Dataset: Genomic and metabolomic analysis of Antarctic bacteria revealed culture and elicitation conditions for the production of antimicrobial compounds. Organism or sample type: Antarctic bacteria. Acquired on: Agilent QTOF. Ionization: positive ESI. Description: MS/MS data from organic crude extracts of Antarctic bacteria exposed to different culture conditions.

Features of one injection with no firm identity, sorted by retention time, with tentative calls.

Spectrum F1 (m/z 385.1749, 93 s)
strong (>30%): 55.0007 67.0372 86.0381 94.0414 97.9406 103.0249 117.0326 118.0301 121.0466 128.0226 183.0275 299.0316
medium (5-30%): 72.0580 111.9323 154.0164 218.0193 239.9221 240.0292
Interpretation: Tentative composition C21H25N2O5+. Another ion of the same compound would help confirm this. Much of the strong signal is not assigned to this ion.

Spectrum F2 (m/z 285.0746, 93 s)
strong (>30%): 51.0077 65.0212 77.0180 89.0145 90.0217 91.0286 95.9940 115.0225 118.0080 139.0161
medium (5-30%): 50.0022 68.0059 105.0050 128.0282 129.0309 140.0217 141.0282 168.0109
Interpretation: Ion formula C16H13O5+; adduct and structure open. A better scan would help confirm this. Much of the strong signal is not assigned to this ion.

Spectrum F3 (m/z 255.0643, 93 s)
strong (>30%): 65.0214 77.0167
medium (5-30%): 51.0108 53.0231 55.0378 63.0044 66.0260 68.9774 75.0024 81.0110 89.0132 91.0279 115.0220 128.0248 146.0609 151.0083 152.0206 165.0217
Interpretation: Ion formula C15H11O4+; adduct and structure open. A better scan would help confirm this. Much of the strong signal is not assigned to this ion.

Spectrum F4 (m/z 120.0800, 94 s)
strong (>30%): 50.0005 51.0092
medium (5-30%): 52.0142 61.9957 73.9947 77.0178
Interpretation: Tentative composition C8H10N+. A better scan would help confirm this. Estimated probability 0.75.

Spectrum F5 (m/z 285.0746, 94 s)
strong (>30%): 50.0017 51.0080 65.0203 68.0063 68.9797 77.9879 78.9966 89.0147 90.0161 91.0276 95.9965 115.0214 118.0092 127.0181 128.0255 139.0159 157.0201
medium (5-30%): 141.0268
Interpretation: Ion formula C16H13O5+; adduct and structure open. A better scan would help confirm this. Much of the strong signal is not assigned to this ion.

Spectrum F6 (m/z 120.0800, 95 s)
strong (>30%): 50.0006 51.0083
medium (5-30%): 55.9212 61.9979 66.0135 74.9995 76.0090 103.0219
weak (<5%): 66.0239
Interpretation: Tentative composition C8H10N+. A better scan would help confirm this. Much of the strong signal is not assigned to this ion.

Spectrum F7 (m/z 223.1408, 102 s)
strong (>30%): 51.0214 [C4H3+] 53.0391 [C4H5+] 77.0369 [C6H5+]
medium (5-30%): 52.0288 54.0328 [C3H4N+] 65.0382 [C5H5+] 66.0451 66.9872 78.0326 [C5H4N+] 78.0413 80.0487 [C5H6N+] 89.0373 [C7H5+] 92.0522 94.0656 [C6H8N+] 104.0489 [C7H6N+] 114.0366 135.0874 167.0805 [C8H11N2O2+]
Interpretation: Tentative composition C12H19N2O2+. A better scan would help confirm this. Estimated probability 0.58.

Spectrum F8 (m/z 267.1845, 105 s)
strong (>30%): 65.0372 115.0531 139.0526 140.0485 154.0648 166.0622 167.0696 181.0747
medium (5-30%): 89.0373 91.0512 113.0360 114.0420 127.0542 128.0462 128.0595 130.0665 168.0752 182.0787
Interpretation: Probably not a sample metabolite as such: calcium adduct ion, CaC14H29NO+. Estimated probability 0.55.

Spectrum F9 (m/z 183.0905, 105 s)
strong (>30%): 51.0230 [C4H3+] 63.0224 [C5H3+] 75.0206 77.0370 [C6H5+] 88.0279 101.0366 102.0429 113.0362 128.0506 [C9H6N+] 140.0465
medium (5-30%): 53.0366 65.0376 [C5H5+] 76.0293 87.0228 89.0373 [C7H5+] 126.0422 127.0539 [C10H7+] 139.0512
Interpretation: Likely formula C12H10N2 ([M+H]+, ion C12H11N2+). A better scan would help confirm this. Estimated probability 0.92.
Structure candidates for C12H10N2 [M+H]+, most likely first: 5,10-dihydrophenazine, c1ccc2c(c1)Nc1ccccc1N2 0.18 | 9H-carbazol-3-amine, Nc1ccc2[nH]c3ccccc3c2c1 0.04 | none of these 0.78

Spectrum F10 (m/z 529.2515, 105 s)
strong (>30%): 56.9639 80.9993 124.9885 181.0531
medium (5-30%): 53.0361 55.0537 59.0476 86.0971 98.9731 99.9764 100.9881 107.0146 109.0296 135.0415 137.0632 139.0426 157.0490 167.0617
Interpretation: Low-mass fragments fit 86.0971 C5H12N+, 59.0476 C3H7O+, 55.0537 C4H7+. Often a marker: 86.0971 (leucine or isoleucine immonium); isomers are possible.

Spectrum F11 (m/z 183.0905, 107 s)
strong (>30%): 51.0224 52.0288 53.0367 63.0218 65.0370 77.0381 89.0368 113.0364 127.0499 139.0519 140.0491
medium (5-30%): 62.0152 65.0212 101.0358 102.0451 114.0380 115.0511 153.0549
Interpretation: Ion formula C12H11N2+; adduct and structure open. A better scan would help confirm this. Much of the strong signal is not assigned to this ion.

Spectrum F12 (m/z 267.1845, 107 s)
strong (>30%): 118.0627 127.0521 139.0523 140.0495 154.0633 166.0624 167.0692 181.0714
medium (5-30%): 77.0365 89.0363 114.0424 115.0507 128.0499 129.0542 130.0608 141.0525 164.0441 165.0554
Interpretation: Probably not a sample metabolite as such: calcium adduct ion, CaC14H29NO+. Estimated probability 0.55.

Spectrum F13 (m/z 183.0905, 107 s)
strong (>30%): 51.0224 [C4H3+] 77.0371 [C6H5+] 87.0202 101.0358 115.0509 116.0527 127.0505 128.0527 139.0529 [C11H7+]
medium (5-30%): 63.0211 [C5H3+] 65.0384 [C5H5+] 74.0146 75.0193 89.0389 [C7H5+] 138.0414 140.0506 [C10H6N+] 153.0553 165.0554
Interpretation: Likely formula C12H10N2 ([M+H]+, ion C12H11N2+). Estimated probability 0.88.
Structure candidates for C12H10N2 [M+H]+, most likely first: 5,10-dihydrophenazine, c1ccc2c(c1)Nc1ccccc1N2 0.10 | none of these 0.90

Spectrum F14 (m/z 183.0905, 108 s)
strong (>30%): 51.0220 [C4H3+] 62.0120 63.0236 [C5H3+] 77.0370 [C6H5+] 89.0394 [C7H5+] 102.0444 127.0522 [C10H7+] 139.0502
medium (5-30%): 66.0456 79.0468 81.0515 88.0149 111.0255 113.0352 126.0463 154.0605 155.0675 166.0614
Interpretation: Likely formula C12H10N2 ([M+H]+, ion C12H11N2+). A better scan would help confirm this. Estimated probability 0.92.
Structure candidates for C12H10N2 [M+H]+, most likely first: 5,10-dihydrophenazine, c1ccc2c(c1)Nc1ccccc1N2 0.07 | 9H-carbazol-3-amine, Nc1ccc2[nH]c3ccccc3c2c1 0.05 | none of these 0.88

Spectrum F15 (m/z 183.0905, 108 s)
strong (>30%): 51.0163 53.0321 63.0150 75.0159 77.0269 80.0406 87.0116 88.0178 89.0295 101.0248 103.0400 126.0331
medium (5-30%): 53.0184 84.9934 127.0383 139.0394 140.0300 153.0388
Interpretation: Ion formula C12H11N2+; adduct and structure open. A better scan would help confirm this. Much of the strong signal is not assigned to this ion.

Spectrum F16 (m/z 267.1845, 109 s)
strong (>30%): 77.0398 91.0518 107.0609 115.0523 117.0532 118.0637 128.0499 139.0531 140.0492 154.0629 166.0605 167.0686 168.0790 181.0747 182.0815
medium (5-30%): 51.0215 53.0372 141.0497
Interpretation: Probably not a sample metabolite as such: calcium adduct ion, CaC14H29NO+. Estimated probability 0.55.

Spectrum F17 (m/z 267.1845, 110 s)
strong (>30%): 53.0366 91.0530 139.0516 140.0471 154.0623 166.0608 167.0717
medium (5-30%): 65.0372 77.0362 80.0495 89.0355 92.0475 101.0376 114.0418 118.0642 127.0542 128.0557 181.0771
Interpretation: Probably not a sample metabolite as such: calcium adduct ion, CaC14H29NO+. Estimated probability 0.55.

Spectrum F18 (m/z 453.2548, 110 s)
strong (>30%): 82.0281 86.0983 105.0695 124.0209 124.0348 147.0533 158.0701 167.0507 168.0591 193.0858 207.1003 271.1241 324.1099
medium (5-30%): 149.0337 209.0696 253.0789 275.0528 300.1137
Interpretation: Ion formula C21H38N2NaO7+; adduct and structure open. Another ion of the same compound would help confirm this.

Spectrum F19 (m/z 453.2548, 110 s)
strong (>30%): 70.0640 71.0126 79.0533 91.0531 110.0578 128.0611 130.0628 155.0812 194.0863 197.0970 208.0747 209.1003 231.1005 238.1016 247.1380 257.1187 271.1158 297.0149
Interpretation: Low-mass fragments fit 71.0126 C3H3O2+, 70.0640 C4H8N+. Often a marker: 70.0640 (proline immonium); isomers are possible.

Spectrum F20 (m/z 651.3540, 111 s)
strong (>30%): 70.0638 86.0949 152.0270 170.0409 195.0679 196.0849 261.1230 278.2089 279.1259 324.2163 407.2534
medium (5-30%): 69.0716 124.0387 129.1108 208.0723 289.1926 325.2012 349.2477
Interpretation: Low-mass fragments fit 86.0949 C5H12N+, 70.0638 C4H8N+. Often a marker: 86.0949 (leucine or isoleucine immonium), 70.0638 (proline immonium); isomers are possible.

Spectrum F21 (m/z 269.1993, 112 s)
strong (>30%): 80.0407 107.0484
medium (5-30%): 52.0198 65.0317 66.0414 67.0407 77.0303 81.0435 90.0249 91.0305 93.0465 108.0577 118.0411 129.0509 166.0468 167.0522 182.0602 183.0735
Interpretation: Ion formula C18H25N2+; adduct and structure open. A better scan would help confirm this. Much of the strong signal is not assigned to this ion.

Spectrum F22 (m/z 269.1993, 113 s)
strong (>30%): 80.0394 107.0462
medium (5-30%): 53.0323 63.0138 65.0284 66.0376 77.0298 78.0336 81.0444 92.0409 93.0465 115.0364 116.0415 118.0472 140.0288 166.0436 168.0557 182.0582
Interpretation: Ion formula C18H25N2+; adduct and structure open. A better scan would help confirm this. Much of the strong signal is not assigned to this ion.

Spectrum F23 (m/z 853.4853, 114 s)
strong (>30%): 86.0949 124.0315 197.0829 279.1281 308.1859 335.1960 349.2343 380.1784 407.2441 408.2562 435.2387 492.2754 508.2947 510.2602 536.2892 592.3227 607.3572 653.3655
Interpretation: Low-mass fragments fit 86.0949 C5H12N+. Often a marker: 86.0949 (leucine or isoleucine immonium); isomers are possible.

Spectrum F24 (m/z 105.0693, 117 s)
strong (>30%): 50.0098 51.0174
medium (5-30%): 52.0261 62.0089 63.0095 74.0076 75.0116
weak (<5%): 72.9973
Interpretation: Ion formula C8H9+; adduct and structure open. Much of the strong signal is not assigned to this ion.

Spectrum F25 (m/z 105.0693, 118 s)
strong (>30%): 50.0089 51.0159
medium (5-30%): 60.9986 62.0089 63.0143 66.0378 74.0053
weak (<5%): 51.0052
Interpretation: Ion formula C8H9+; adduct and structure open. Much of the strong signal is not assigned to this ion.
